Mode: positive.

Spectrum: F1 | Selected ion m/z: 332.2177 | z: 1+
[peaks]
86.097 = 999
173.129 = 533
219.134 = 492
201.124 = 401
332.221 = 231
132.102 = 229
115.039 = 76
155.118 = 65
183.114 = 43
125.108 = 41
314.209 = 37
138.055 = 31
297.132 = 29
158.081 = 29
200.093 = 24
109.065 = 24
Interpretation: [M+H]+ of C15H29N3O5; a weak lead is Leu-Ser-Ile, CCC(C)C(NC(=O)C(CO)NC(=O)C(N)CC(C)C)C(=O)O or something close to it. RT 4.2 min.
Fragment ions: m/z 86.097 C5H12N+; m/z 115.039 C5H7O3+; m/z 125.108 C7H13N2+; m/z 132.102 C6H14NO2+; m/z 155.118 C8H15N2O+ (loss of C7H15NO4); m/z 173.129 C8H17N2O2+ (loss of C7H13NO3); m/z 183.114 C9H15N2O2+ (loss of C6H15NO3); m/z 201.124 C9H17N2O3+ (loss of C6H13NO2); m/z 219.134 C9H19N2O4+ (loss of C6H11NO); m/z 332.221 precursor
Ranked candidates for C15H29N3O5 [M+H]+: 11% Ile-Ser-Ile, CCC(C)C(N)C(=O)NC(CO)C(=O)NC(C(=O)O)C(C)CC; 6% Leu-Ser-Leu, CC(C)CC(N)C(=O)NC(CO)C(=O)NC(CC(C)C)C(=O)O; 4% Ile-Ser-Leu, CCC(C)C(N)C(=O)NC(CO)C(=O)NC(CC(C)C)C(=O)O; 4% Leu-Ser-Ile, CCC(C)C(NC(=O)C(CO)NC(=O)C(N)CC(C)C)C(=O)O; 75% something else

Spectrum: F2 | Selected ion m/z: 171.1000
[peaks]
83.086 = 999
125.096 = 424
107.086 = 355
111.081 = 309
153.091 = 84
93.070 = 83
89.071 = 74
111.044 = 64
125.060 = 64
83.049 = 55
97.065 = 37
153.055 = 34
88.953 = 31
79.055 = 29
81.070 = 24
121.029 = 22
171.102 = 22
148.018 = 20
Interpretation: C9H15O3+; most likely C9H14O3 as [M+H]+. No structure assigned. RT 4.2 min.
Fragment ions: m/z 83.049 C5H7O+ (loss of C4H8O2); m/z 83.086 C6H11+ (loss of C3H4O3); m/z 93.070 C7H9+ (loss of C2H6O3); m/z 107.086 C8H11+ (loss of CH2O2 + H2O); m/z 111.044 C6H7O2+ (loss of C3H8O); m/z 111.081 C7H11O+ (loss of C2H4O2); m/z 125.060 C7H9O2+ (loss of C2H6O); m/z 125.096 C8H13O+ (loss of CH2O2); m/z 153.091 C9H13O2+ (loss of H2O); m/z 171.102 precursor

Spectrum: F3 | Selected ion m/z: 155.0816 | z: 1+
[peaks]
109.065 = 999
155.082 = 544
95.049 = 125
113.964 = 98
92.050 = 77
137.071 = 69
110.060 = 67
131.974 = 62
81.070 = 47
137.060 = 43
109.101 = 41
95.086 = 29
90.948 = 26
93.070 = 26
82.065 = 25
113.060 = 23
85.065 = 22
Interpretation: C7H11N2O2+; most likely C7H10N2O2 as [M+H]+. No structure assigned. RT 4.2 min.

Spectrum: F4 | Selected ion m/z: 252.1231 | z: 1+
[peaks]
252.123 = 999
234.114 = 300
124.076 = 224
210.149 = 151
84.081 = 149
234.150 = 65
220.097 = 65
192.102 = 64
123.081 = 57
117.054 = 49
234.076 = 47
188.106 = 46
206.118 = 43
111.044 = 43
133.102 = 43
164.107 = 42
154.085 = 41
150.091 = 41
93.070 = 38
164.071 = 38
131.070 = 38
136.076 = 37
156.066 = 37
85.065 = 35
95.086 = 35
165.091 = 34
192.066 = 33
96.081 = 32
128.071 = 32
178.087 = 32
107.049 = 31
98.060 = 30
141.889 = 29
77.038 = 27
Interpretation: C13H18NO4+; most likely C13H17NO4 as [M+H]+. No structure assigned. RT 4.2 min.
Fragment ions: m/z 77.038 C6H5+ (loss of C7H13NO4); m/z 84.081 C5H10N+ (loss of C8H8O4); m/z 85.065 C5H9O+ (loss of C8H9NO3); m/z 93.070 C7H9+ (loss of C6H9NO4); m/z 95.086 C7H11+ (loss of C6H7NO4); m/z 96.081 C6H10N+ (loss of C7H8O4); m/z 98.060 C5H8NO+ (loss of C8H10O3); m/z 107.049 C7H7O+ (loss of C6H11NO3); m/z 111.044 C6H7O2+ (loss of C7H11NO2); m/z 117.054 C5H9O3+ (loss of C8H9NO); m/z 123.081 C8H11O+ (loss of C5H7NO3); m/z 124.076 C7H10NO+ (loss of C6H8O3); m/z 128.071 C6H10NO2+ (loss of C7H8O2); m/z 131.070 C6H11O3+ (loss of C7H7NO); m/z 133.102 C10H13+ (loss of C3H5NO4); m/z 136.076 C8H10NO+ (loss of C5H8O3); m/z 150.091 C9H12NO+ (loss of C4H6O3); m/z 156.066 C7H10NO3+ (loss of C6H8O); m/z 164.071 C9H10NO2+ (loss of C4H8O2); m/z 164.107 C10H14NO+ (loss of C3H4O3); m/z 165.091 C10H13O2+ (loss of C3H5NO2); m/z 178.087 C10H12NO2+ (loss of C3H6O2); m/z 188.106 C12H14NO+ (loss of CH2O2 + H2O); m/z 192.066 C10H10NO3+ (loss of C3H8O); m/z 192.102 C11H14NO2+ (loss of C2H4O2); m/z 206.118 C12H16NO2+ (loss of CH2O2); m/z 220.097 C12H14NO3+ (loss of CH4O); m/z 234.114 C13H16NO3+ (loss of H2O); m/z 252.123 precursor

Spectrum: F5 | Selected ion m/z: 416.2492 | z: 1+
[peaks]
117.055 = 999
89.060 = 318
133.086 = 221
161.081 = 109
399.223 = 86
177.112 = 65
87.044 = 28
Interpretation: [M+NH4]+ of C17H34O10; a weak lead is COC(=O)COCCOCCOCCOCCOCCOCCOCCO or something close to it. RT 4.3 min.
Fragment ions: m/z 89.060 C4H9O2+; m/z 117.055 C5H9O3+; m/z 133.086 C6H13O3+; m/z 161.081 C7H13O4+; m/z 177.112 C8H17O4+; m/z 399.223 C17H35O10+ (loss of NH3)
Ranked candidates for C17H34O10 [M+NH4]+: 38% COC(=O)COCCOCCOCCOCCOCCOCCOCCO; 62% something else

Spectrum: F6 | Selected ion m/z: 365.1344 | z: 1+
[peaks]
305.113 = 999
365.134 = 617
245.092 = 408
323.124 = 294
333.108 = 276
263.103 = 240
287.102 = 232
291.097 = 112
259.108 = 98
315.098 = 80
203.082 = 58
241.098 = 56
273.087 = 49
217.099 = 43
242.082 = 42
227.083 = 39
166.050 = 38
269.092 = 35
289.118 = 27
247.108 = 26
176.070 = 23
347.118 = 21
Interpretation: C17H21N2O7+; most likely C17H20N2O7 as [M+H]+. No structure assigned. RT 4.2 min.
Fragment ions: m/z 203.082 C11H11N2O2+ (loss of C6H10O5); m/z 241.098 C14H13N2O2+ (loss of C3H8O5); m/z 242.082 C14H12NO3+ (loss of C3H9NO4); m/z 245.092 C13H13N2O3+ (loss of C4H8O4); m/z 259.108 C14H15N2O3+ (loss of C3H6O4); m/z 263.103 C13H15N2O4+ (loss of C4H6O3); m/z 273.087 C14H13N2O4+ (loss of C3H8O3); m/z 287.102 C15H15N2O4+ (loss of C2H6O3); m/z 291.097 C14H15N2O5+ (loss of C3H6O2); m/z 305.113 C15H17N2O5+ (loss of C2H4O2); m/z 315.098 C16H15N2O5+ (loss of CH6O2); m/z 323.124 C15H19N2O6+ (loss of C2H2O); m/z 333.108 C16H17N2O6+ (loss of CH4O); m/z 365.134 precursor

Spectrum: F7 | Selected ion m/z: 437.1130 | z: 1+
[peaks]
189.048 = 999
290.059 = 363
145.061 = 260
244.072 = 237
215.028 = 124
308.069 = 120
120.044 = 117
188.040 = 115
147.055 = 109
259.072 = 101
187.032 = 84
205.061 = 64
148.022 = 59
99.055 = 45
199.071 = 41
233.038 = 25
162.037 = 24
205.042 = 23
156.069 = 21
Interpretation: Neutral losses: C5H7NO3 to 308.069. Formula candidates: C18H21N4O7S+, score 0.74. Top candidate: [M+H]+ of C18H20N4O7S. If C18H21N4O7S+: main product ions: 308.069 C13H14N3O4S+, 290.059 C13H12N3O3S+, 244.072 C12H10N3O3+, 215.028 C11H7N2OS+, 205.061 C10H9N2O3+, 199.071 C8H11N2O4+, 189.048 C10H9N2S+, 187.032 C10H7N2S+, 148.022 C8H6NS+, 147.055 C8H7N2O+, 145.061 C5H9N2O3+, 120.044 C7H6NO+, 99.055 C4H7N2O+. RT 4.3 min.

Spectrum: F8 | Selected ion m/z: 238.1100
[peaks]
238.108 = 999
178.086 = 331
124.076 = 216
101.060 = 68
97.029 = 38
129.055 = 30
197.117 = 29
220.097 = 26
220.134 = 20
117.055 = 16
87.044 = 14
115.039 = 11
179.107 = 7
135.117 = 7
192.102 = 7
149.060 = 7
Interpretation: C12H16NO4+; most likely C12H15NO4 as [M+H]+. No structure assigned. RT 4.1 min.
Fragment ions: m/z 87.044 C4H7O2+ (loss of C8H9NO2); m/z 97.029 C5H5O2+ (loss of C7H11NO2); m/z 101.060 C5H9O2+ (loss of C7H7NO2); m/z 117.055 C5H9O3+ (loss of C7H7NO); m/z 124.076 C7H10NO+ (loss of C5H6O3); m/z 129.055 C6H9O3+ (loss of C6H7NO); m/z 178.086 C10H12NO2+ (loss of C2H4O2); m/z 220.097 C12H14NO3+ (loss of H2O); m/z 238.108 precursor

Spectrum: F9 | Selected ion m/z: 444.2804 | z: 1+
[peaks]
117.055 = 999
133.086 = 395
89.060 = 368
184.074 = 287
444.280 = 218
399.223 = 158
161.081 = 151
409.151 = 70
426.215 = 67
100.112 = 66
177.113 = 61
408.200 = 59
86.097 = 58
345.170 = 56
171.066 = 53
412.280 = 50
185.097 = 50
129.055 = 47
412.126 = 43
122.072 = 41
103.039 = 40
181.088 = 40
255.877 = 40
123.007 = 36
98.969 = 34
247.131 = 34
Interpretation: C19H42NO10+; most likely C19H38O10 as [M+NH4]+. No structure assigned. RT 4.3 min.
Fragment ions: m/z 89.060 C4H9O2+; m/z 103.039 C4H7O3+; m/z 117.055 C5H9O3+; m/z 129.055 C6H9O3+; m/z 133.086 C6H13O3+; m/z 161.081 C7H13O4+; m/z 171.066 C8H11O4+; m/z 177.113 C8H17O4+; m/z 184.074 C9H12O4+•; m/z 185.097 C13H13O+; m/z 399.223 C17H35O10+ (loss of C2H7N); m/z 444.280 precursor
Ranked candidates for C19H38O10 [M+NH4]+: 30% CCOC(=O)CCOCCOCCOCCOCCOCCOCCOCCO; 22% CCOCCOCCOCCOCCOCCOCCOCCOCC(=O)OC; 48% something else

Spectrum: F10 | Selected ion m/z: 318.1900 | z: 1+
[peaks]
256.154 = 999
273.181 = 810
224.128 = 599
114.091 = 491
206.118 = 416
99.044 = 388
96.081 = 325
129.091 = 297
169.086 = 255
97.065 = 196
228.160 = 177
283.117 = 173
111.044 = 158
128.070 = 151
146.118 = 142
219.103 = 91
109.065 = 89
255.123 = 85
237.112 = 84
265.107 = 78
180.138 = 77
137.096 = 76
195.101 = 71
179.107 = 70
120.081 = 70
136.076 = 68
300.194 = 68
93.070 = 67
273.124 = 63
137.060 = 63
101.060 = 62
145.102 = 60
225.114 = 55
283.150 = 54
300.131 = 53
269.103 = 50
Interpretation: Fragments with one fitting formula: 169.086 C9H13O3+, 146.118 C7H16NO2+, 145.102 C11H13+, 137.096 C9H13O+, 136.076 C8H10NO+, 129.091 C7H13O2+, 128.070 C6H10NO2+, 120.081 C8H10N+, 114.091 C6H12NO+, 111.044 C6H7O2+, 109.065 C7H9O+, 101.060 C5H9O2+, 99.044 C5H7O2+, 97.065 C6H9O+, 96.081 C6H10N+, 93.070 C7H9+. RT 4.1 min.

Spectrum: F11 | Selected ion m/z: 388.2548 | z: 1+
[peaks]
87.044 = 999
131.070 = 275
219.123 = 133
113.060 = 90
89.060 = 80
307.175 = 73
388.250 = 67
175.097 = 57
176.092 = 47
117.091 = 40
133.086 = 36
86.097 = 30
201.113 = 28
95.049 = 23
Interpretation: [M+NH4]+ of C16H34O9; best candidate, uncertain: Octaethylene glycol, OCCOCCOCCOCCOCCOCCOCCOCCO. RT 4.3 min.
Fragment ions: m/z 87.044 C4H7O2+; m/z 89.060 C4H9O2+; m/z 113.060 C6H9O2+; m/z 117.091 C6H13O2+; m/z 131.070 C6H11O3+; m/z 175.097 C8H15O4+; m/z 176.092 C7H14NO4+; m/z 307.175 C14H27O7+ (loss of C2H11NO2); m/z 388.250 precursor
Ranked candidates for C16H34O9 [M+NH4]+: 59% Octaethylene glycol, OCCOCCOCCOCCOCCOCCOCCOCCO; 41% something else

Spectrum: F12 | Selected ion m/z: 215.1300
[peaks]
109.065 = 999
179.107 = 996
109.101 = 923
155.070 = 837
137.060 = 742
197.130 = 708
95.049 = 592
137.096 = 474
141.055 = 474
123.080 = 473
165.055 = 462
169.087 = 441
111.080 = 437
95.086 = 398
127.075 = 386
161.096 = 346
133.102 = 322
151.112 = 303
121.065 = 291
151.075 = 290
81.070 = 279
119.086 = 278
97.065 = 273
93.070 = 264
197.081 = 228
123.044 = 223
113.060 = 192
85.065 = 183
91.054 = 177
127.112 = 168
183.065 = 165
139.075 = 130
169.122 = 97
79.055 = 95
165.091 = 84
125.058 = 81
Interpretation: Neutral losses: C2H6O to 169.087. Fragments with one fitting formula: 161.096 C11H13O+, 151.112 C10H15O+, 109.101 C8H13+, 95.086 C7H11+, 93.070 C7H9+, 85.065 C5H9O+, 81.070 C6H9+, 79.055 C6H7+. RT 4.3 min.

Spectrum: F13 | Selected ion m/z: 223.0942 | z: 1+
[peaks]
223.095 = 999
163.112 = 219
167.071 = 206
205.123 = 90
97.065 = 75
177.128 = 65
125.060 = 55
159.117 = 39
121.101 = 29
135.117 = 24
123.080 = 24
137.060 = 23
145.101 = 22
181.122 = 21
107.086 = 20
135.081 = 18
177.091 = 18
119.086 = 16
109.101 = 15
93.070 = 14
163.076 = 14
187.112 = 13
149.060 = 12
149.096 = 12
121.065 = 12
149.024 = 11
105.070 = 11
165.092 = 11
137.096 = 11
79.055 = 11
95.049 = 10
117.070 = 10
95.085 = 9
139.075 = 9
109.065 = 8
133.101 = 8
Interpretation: C10H16NaO4+; most likely C10H16O4 as [M+Na]+. No structure assigned. RT 4.3 min.
Fragment ions: m/z 79.055 C6H7+ (loss of C4H9NaO4); m/z 93.070 C7H9+ (loss of C3H7NaO4); m/z 95.049 C6H7O+ (loss of C4H9NaO3); m/z 95.085 C7H11+ (loss of C3H5NaO4); m/z 97.065 C6H9O+ (loss of C4H7NaO3); m/z 105.070 C8H9+ (loss of C2H7NaO4); m/z 107.086 C8H11+ (loss of C2H5NaO4); m/z 109.101 C8H13+ (loss of C2H3NaO4); m/z 117.070 C9H9+ (loss of CH7NaO4); m/z 119.086 C9H11+ (loss of CH5NaO4); m/z 121.065 C8H9O+ (loss of C2H7NaO3); m/z 121.101 C9H13+ (loss of CH3NaO4); m/z 123.080 C8H11O+ (loss of C2H5NaO3); m/z 125.060 C7H9O2+ (loss of C3H7NaO2); m/z 135.081 C9H11O+ (loss of CH5NaO3); m/z 137.060 C8H9O2+ (loss of C2H7NaO2); m/z 137.096 C9H13O+ (loss of CH3NaO3); m/z 149.060 C9H9O2+ (loss of CH7NaO2); m/z 149.096 C10H13O+ (loss of H3NaO3); m/z 163.076 C10H11O2+ (loss of H5NaO2); m/z 165.092 C10H13O2+ (loss of H3NaO2); m/z 167.071 C9H11O3+ (loss of CH5NaO); m/z 223.095 precursor

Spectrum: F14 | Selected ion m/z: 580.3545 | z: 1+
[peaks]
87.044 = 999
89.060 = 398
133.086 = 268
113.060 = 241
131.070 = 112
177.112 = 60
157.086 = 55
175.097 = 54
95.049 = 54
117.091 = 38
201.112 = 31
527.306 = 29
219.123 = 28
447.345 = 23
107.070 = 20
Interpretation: Tentative composition C24H54NO14+. RT 4.2 min.
Fragment ions: m/z 87.044 C4H7O2+; m/z 89.060 C4H9O2+; m/z 95.049 C6H7O+; m/z 113.060 C6H9O2+; m/z 131.070 C6H11O3+; m/z 133.086 C6H13O3+; m/z 157.086 C8H13O3+; m/z 175.097 C8H15O4+; m/z 177.112 C8H17O4+
Ranked candidates for C24H50O14 [M+NH4]+: 20% OCCOCCOCCOCCOCCOCCOCCOCCOCCOCCOCCOCCOO; 4% OCCOCCOCCOCCOCCOCCOOCCOCCOCCOCCOCCOCCO; 76% something else

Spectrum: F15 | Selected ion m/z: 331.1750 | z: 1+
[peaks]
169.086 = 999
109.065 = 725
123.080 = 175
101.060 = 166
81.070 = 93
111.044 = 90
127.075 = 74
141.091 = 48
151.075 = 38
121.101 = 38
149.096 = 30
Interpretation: Tentative composition C16H27O7+. RT 4.1 min.
Fragment ions: m/z 81.070 C6H9+; m/z 101.060 C5H9O2+; m/z 109.065 C7H9O+; m/z 111.044 C6H7O2+; m/z 123.080 C8H11O+; m/z 127.075 C7H11O2+; m/z 141.091 C8H13O2+ (loss of C8H14O5); m/z 169.086 C9H13O3+ (loss of C7H14O4)

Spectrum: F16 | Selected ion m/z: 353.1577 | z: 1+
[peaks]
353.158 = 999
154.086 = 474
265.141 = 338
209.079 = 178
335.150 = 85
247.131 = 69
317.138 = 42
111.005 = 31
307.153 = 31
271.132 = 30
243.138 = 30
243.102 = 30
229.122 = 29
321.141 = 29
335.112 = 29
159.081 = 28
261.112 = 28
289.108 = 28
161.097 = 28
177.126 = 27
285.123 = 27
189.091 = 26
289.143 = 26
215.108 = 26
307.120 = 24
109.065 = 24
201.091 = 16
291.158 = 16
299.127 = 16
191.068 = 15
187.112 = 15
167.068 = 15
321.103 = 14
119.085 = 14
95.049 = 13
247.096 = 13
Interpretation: Tentative composition C16H26NaO7+. Another ion of the same compound would help confirm this. RT 4.3 min.
Fragment ions: m/z 109.065 C7H9O+; m/z 111.005 C3H4NaO3+; m/z 159.081 C11H11O+ (loss of C5H15NaO6); m/z 161.097 C11H13O+ (loss of C5H13NaO6); m/z 177.126 C10H18NaO+ (loss of C6H8O6); m/z 189.091 C12H13O2+ (loss of C4H13NaO5); m/z 209.079 C9H14NaO4+ (loss of C7H12O3); m/z 215.108 C14H15O2+ (loss of C2H11NaO5); m/z 229.122 C15H17O2+ (loss of CH9NaO5); m/z 243.102 C15H15O3+ (loss of CH11NaO4); m/z 247.131 C13H20NaO3+ (loss of C3H6O4); m/z 261.112 C15H17O4+ (loss of CH9NaO3); m/z 265.141 C13H22NaO4+ (loss of C3H4O3); m/z 353.158 precursor

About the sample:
Species: Pseudo-nitzschia galaxiae
MS platform: Q-Exactive
Material: culture dissolved organic matter
Extract: unfiltered
Data set: Pseudonitzschia Metabolomes
Tags: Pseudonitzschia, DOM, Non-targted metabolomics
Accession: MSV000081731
